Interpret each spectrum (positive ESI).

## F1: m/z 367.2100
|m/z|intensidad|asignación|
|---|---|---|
|71.0495|4|C4H7O+|
|81.0701|7|C6H9+|
|93.0700|5|C7H9+|
|95.0855|6|C7H11+|
|99.0442|16|C5H7O2+|
|101.0598|4|C5H9O2+|
|107.0855|7|C8H11+|
|109.0649|7|C7H9O+|
|119.0859|5|C9H11+|
|123.0421|8|C5H8NaO2+|
|123.0807|5|C8H11O+|
|125.0965|5|C8H13O+|
|127.0755|5|C7H11O2+|
|152.1437|17||
|165.0908|5|C10H13O2+|
|167.1066|4|C10H15O2+|
|349.2001|6|C18H30NaO5+|
|367.2094|100|C18H32NaO6+ (precursor)|
Result: Tentative composition C18H32NaO6+. A better scan would help confirm this. Observed at 215 s.

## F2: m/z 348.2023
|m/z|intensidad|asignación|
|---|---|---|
|59.0496|12|C3H7O+|
|81.0700|13|C6H9+|
|95.0855|12|C7H11+|
|97.0649|24|C6H9O+|
|97.1012|20|C7H13+|
|99.0441|13|C5H7O2+|
|107.0857|21|C8H11+|
|111.0805|12|C7H11O+|
|125.0600|46|C7H9O2+|
|125.0964|37|C8H13O+|
|157.0861|32|C8H13O3+|
|171.1019|26|C9H15O3+|
|189.1122|47|C9H17O4+|
|212.1727|12||
|277.1435|16|C16H21O4+|
|295.1541|42|C16H23O5+|
|313.1647|100|C16H25O6+|
|314.1685|19||
Result: Tentative composition C16H30NO7+. Observed at 210 s.

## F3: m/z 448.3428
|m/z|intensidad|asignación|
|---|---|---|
|67.0546|5|C5H7+|
|81.0336|3||
|95.0492|4||
|95.0856|3||
|97.0649|4||
|100.0759|3||
|128.0709|12|C6H10NO2+|
|149.0602|3||
|179.0860|14|C14H11+|
|180.0893|6||
|207.0920|26||
|208.0957|18||
|209.0989|11||
|429.3197|4||
|430.3318|100|C27H44NO3+|
|431.3347|30||
Result: Tentative composition C27H46NO4+. Observed at 216 s.

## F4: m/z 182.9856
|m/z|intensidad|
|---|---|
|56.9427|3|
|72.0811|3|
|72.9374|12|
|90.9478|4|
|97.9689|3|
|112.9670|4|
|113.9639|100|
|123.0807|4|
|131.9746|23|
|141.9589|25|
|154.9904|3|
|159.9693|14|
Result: Reads as inorganic or metal-containing ion. Observed at 224 s.

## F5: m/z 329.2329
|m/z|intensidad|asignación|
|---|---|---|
|95.0855|30|C7H11+|
|107.0856|26|C8H11+|
|123.0806|39|C8H11O+|
|125.0964|33|C8H13O+|
|127.1120|47|C8H15O+|
|141.0912|27|C8H13O2+|
|155.1069|43|C9H15O2+|
|169.0861|100|C9H13O3+|
|189.1276|28||
|209.1177|51||
|267.1597|25|C15H23O4+|
|277.1801|34|C17H25O3+|
|293.0920|33||
|293.2114|31|C18H29O3+|
|295.1905|87|C17H27O4+|
|311.1028|35||
|311.2220|26|C18H31O4+|
|313.1651|41||
Result: Tentative composition C18H33O5+. Observed at 209 s.

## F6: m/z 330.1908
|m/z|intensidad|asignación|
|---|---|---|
|95.0857|17|C7H11+|
|123.0805|23|C8H11O+|
|125.0964|18|C8H13O+|
|127.0757|42|C7H11O2+|
|127.1120|17|C8H15O+|
|141.0912|26|C8H13O2+|
|149.0600|64|C9H9O2+|
|155.1070|17|C9H15O2+|
|157.0861|15|C8H13O3+|
|169.0861|100|C9H13O3+|
|173.0810|15|C8H13O4+|
|209.1176|35|C12H17O3+|
|249.1489|15|C15H21O3+|
|267.1595|22|C15H23O4+|
|277.1800|19||
|295.1544|23|C16H23O5+|
|295.1909|27||
|313.1647|49|C16H25O6+|
Result: C16H28NO6+; most likely C16H24O6 as [M+NH4]+. No structure assigned. Observed at 210 s.

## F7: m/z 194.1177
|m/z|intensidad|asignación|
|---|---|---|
|58.0656|12|C3H8N+|
|80.0497|6|C5H6N+|
|81.0701|6|C6H9+|
|82.0652|5|C5H8N+|
|85.0650|7|C5H9O+|
|89.0598|21||
|93.0699|9|C7H9+|
|94.0653|18|C6H8N+|
|101.0598|5|C5H9O2+|
|107.0856|5|C8H11+|
|109.9588|7||
|110.0602|9|C6H8NO+|
|130.0172|6||
|135.0443|30|C8H7O2+|
|135.1172|14|C10H15+|
|138.0553|65|C7H8NO2+|
|148.1123|23|C10H14N+|
|194.1180|100|C11H16NO2+ (precursor)|
Result: C11H16NO2+; most likely C11H15NO2 as [M+H]+. No structure assigned. Observed at 210 s.

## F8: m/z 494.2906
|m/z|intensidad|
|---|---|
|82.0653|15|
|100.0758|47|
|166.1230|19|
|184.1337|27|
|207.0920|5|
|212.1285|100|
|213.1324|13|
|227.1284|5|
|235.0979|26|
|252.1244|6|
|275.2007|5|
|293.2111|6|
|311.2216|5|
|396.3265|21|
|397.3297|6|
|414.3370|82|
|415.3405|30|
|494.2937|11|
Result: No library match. Formula: undetermined. Low-mass fragments fit 166.1230 C10H16NO+, 100.0758 C5H10NO+, 82.0653 C5H8N+. Observed at 213 s.

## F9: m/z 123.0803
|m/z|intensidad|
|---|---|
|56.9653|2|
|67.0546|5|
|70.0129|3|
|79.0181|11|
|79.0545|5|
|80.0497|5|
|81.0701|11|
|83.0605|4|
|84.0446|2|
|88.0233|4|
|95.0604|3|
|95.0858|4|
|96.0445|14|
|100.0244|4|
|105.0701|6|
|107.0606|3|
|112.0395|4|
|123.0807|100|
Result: C8H11O+; most likely C8H10O as [M+H]+. No structure assigned. Observed at 209 s.

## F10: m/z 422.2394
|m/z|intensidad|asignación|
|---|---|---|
|83.0857|37|C6H11+|
|111.0806|30|C7H11O+|
|123.0420|10||
|125.0963|20|C8H13O+|
|143.0706|20|C7H11O3+|
|157.0861|26|C8H13O3+|
|175.0968|34|C8H15O4+|
|189.1125|19|C9H17O4+|
|199.0970|13|C10H15O4+|
|213.1125|100|C11H17O4+|
|214.1159|12||
|217.1073|47|C10H17O5+|
|227.1280|48|C12H19O4+|
|231.1229|44|C11H19O5+|
|245.1386|47|C12H21O5+|
|369.1918|14|C19H29O7+|
|387.2016|56|C19H31O8+|
|388.2050|15||
Result: Tentative composition C19H36NO9+. Observed at 219 s.

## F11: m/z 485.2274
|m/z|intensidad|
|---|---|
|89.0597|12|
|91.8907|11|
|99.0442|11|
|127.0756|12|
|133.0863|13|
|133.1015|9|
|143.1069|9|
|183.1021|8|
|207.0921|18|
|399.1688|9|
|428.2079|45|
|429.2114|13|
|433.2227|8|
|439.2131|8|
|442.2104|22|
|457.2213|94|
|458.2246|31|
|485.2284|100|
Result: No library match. Formula: undetermined. Low-mass fragments fit 143.1069 C8H15O2+, 133.1015 C10H13+, 133.0863 C6H13O3+, 127.0756 C7H11O2+, 99.0442 C5H7O2+, 89.0597 C4H9O2+. Observed at 219 s.

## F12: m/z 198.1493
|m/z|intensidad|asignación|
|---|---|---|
|67.0546|5|C5H7+|
|71.0495|10|C4H7O+|
|74.0967|7|C4H12N+|
|81.0701|9|C6H9+|
|85.0285|8|C4H5O2+|
|86.0602|60|C4H8NO+|
|86.0966|17|C5H12N+|
|93.0700|7|C7H9+|
|95.0858|15|C7H11+|
|97.0649|9|C6H9O+|
|98.0602|7|C5H8NO+|
|100.0758|6|C5H10NO+|
|121.1014|6|C9H13+|
|123.0805|6|C8H11O+|
|128.9511|13||
|135.1170|7|C10H15+|
|163.1118|5|C11H15O+|
|198.1494|100|C11H20NO2+ (precursor)|
Result: Tentative composition C11H20NO2+. Observed at 214 s.

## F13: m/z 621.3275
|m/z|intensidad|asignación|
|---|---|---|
|69.9339|6||
|76.8897|5||
|91.8917|9||
|105.0703|7|C8H9+|
|156.1301|6||
|209.7964|6||
|271.9952|6||
|299.1396|9|C17H19N2O3+|
|346.1922|14|C22H24N3O+|
|348.2073|19|C22H26N3O+|
|373.1760|100|C20H25N2O5+|
|374.1794|12||
|406.2128|9|C24H28N3O3+|
|411.0084|7||
|464.2176|30|C26H30N3O5+|
|465.2236|21||
|466.2292|7||
Result: Tentative composition C34H45N4O7+. Observed at 211 s.

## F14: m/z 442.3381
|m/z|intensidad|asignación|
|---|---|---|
|57.0340|7|C3H5O+|
|59.0496|100|C3H7O+|
|60.0530|3||
|89.0597|3||
|115.0756|4||
|117.0912|31|C6H13O2+|
|121.0756|4||
|175.1332|12|C9H19O3+|
|207.0920|23||
Result: Tentatively PPG (7), CC(O)COC(C)COC(C)COC(C)COC(C)COC(C)COC(C)CO (C21H44O8, [M+NH4]+). Likely class: Organooxygen compounds. Observed at 223 s.
Candidates for C21H44O8 [M+NH4]+, with the chance of each: 69% PPG (7), CC(O)COC(C)COC(C)COC(C)COC(C)COC(C)COC(C)CO | 5% CC(O)COCC(C)OCC(C)OCC(C)OCC(C)OCC(C)OCC(C)O | 26% not listed

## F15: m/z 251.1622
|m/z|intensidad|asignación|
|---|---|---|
|59.0496|3|C3H7O+|
|81.0701|4|C6H9+|
|95.0857|2|C7H11+|
|99.0442|3|C5H7O2+|
|107.0857|4|C8H11+|
|108.0808|3||
|109.0650|3|C7H9O+|
|109.1014|3|C8H13+|
|121.1015|3|C9H13+|
|123.0808|2|C8H11O+|
|125.0964|3|C8H13O+|
|133.1015|3|C10H13+|
|153.0913|4|C9H13O2+|
|165.1277|3|C11H17O+|
|216.1381|2||
|233.1528|4||
|233.1643|3||
|251.1620|100|C13H24NaO3+ (precursor)|
Result: Tentative composition C13H24NaO3+. A better scan would help confirm this. Observed at 222 s.

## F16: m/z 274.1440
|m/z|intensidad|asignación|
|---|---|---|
|69.0702|3||
|86.0966|16|C5H12N+|
|93.0700|5|C7H9+|
|112.0759|8|C6H10NO+|
|113.0600|4|C6H9O2+|
|123.0443|12|C7H7O2+|
|133.1015|4|C10H13+|
|147.0442|8|C9H7O2+|
|147.1174|4|C11H15+|
|152.1074|8|C9H14NO+|
|161.0598|12|C10H9O2+|
|171.0441|4||
|189.0550|91|C11H9O3+|
|190.0583|8||
|239.1281|4||
|239.1641|3||
|257.1389|6||
|274.1440|100|C16H20NO3+ (precursor)|
Result: Tentatively O=C(C=CC=Cc1ccc(O)c(O)c1)N1CCCCC1 (C16H19NO3, [M+H]+). Observed at 220 s.
Candidates for C16H19NO3 [M+H]+, with the chance of each: 58% O=C(C=CC=Cc1ccc(O)c(O)c1)N1CCCCC1 | 42% not listed

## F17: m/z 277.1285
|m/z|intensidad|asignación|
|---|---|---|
|99.0442|22|C5H7O2+|
|105.0185|5|C3H5O4+|
|125.0965|5|C8H13O+|
|129.0185|11|C5H5O4+|
|133.0499|13|C5H9O4+|
|157.0497|100|C7H9O4+|
|158.0529|7||
|171.1383|7|C10H19O2+|
Result: Likely Triethyl citrate, CCOC(=O)CC(O)(CC(=O)OCC)C(=O)OCC or a close isomer (C12H20O7, [M+H]+). Observed at 221 s.
Candidates for C12H20O7 [M+H]+, with the chance of each: 36% Triethyl citrate, CCOC(=O)CC(O)(CC(=O)OCC)C(=O)OCC | 64% not listed

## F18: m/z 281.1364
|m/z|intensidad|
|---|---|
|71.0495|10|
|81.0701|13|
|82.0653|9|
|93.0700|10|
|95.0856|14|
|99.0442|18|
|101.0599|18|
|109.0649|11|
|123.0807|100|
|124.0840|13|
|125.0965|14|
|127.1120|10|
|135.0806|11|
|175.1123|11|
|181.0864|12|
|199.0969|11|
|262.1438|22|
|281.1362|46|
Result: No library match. Formula candidates: C13H22NaO5+, score 0.08. Low-mass fragments fit 127.1120 C8H15O+, 125.0965 C8H13O+, 123.0807 C8H11O+, 109.0649 C7H9O+, 101.0599 C5H9O2+, 99.0442 C5H7O2+, 95.0856 C7H11+, 93.0700 C7H9+, 82.0653 C5H8N+, 81.0701 C6H9+, 71.0495 C4H7O+. Observed at 223 s.

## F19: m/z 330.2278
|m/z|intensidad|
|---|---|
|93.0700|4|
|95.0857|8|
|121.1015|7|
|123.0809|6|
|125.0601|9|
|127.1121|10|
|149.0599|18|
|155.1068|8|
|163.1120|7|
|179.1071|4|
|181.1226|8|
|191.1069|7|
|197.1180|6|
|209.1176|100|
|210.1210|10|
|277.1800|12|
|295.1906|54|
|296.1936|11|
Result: C17H32NO5+; most likely C17H28O5 as [M+NH4]+. No structure assigned. Much of the strong signal is not assigned to this ion. Observed at 220 s.

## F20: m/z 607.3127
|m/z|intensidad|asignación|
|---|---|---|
|124.0761|7|C7H10NO+|
|180.1022|100|C10H14NO2+|
|181.1058|8||
|182.0817|3||
|301.1548|19|C17H21N2O3+|
|303.1706|40|C17H23N2O3+|
|304.1741|3||
|317.1500|8|C17H21N2O4+|
Result: Tentative composition C33H43N4O7+. Likely class: Tetrapyrroles and derivatives. Observed at 217 s.

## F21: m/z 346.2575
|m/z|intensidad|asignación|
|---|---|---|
|97.0649|27|C6H9O+|
|97.1012|29|C7H13+|
|99.0442|25|C5H7O2+|
|123.0806|24|C8H11O+|
|125.0600|35|C7H9O2+|
|125.0964|59|C8H13O+|
|127.1121|25|C8H15O+|
|155.1068|32|C9H15O2+|
|171.1017|26|C9H15O3+|
|189.1125|52|C9H17O4+|
|189.1274|24|C13H17O+|
|225.1125|23||
|275.2007|56|C18H27O2+|
|293.2111|26|C18H29O3+|
|295.1543|59||
|311.1851|22||
|311.2220|46|C18H31O4+|
|313.1647|100||
Result: C18H36NO5+; most likely C18H32O5 as [M+NH4]+. No structure assigned. Observed at 208 s.

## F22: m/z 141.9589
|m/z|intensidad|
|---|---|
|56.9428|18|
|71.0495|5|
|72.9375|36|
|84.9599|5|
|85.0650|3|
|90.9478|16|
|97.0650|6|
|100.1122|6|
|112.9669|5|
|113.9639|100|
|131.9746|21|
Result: Reads as inorganic or metal-containing ion. Observed at 219 s.

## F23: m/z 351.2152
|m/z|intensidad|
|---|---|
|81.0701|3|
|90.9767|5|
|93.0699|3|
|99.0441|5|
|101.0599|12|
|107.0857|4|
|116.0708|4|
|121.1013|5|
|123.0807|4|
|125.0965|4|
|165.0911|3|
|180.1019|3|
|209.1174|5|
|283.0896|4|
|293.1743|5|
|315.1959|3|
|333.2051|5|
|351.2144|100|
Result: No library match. Formula: undetermined. Precursor loses H2O to 333.2051. Low-mass fragments fit 125.0965 C8H13O+, 123.0807 C8H11O+, 121.1013 C9H13+, 116.0708 C5H10NO2+, 107.0857 C8H11+, 101.0599 C5H9O2+, 99.0441 C5H7O2+, 93.0699 C7H9+, 81.0701 C6H9+. Observed at 224 s.

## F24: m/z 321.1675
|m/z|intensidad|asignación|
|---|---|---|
|59.0496|6|C3H7O+|
|81.0701|8|C6H9+|
|85.0648|5|C5H9O+|
|93.0699|6|C7H9+|
|95.0856|12|C7H11+|
|99.0442|7|C5H7O2+|
|107.0855|7|C8H11+|
|109.0650|8|C7H9O+|
|109.1015|8|C8H13+|
|111.0807|15|C7H11O+|
|123.0805|10|C8H11O+|
|135.0809|5|C9H11O+|
|149.0963|5|C10H13O+|
|151.1121|7|C10H15O+|
|155.1073|5|C9H15O2+|
|175.1114|5|C12H15O+|
|199.1698|9|C12H23O2+|
|321.1675|100|C16H26NaO5+ (precursor)|
Result: C16H26NaO5+; most likely C16H26O5 as [M+Na]+. No structure assigned. This ion alone may not settle the call. Observed at 216 s.

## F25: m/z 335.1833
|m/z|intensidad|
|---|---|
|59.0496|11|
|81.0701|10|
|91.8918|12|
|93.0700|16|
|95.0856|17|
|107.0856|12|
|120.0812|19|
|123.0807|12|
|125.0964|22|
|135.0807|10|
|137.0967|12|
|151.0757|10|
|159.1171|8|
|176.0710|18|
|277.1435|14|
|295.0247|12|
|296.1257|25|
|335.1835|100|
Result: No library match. Formula: undetermined. Low-mass fragments fit 159.1171 C12H15+, 151.0757 C9H11O2+, 137.0967 C9H13O+, 135.0807 C9H11O+, 125.0964 C8H13O+, 123.0807 C8H11O+, 120.0812 C8H10N+, 107.0856 C8H11+, 95.0856 C7H11+, 93.0700 C7H9+, 81.0701 C6H9+, 59.0496 C3H7O+. Commonly read as 120.0812 (phenylalanine immonium), though other structures fit. Observed at 219 s.

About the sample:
Species: Homo sapiens
Acquired on: Q Exactive
Study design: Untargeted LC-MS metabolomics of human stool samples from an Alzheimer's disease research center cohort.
Sample metadata: material: stool
Study: U19 Stanford ADRC Samples
MassIVE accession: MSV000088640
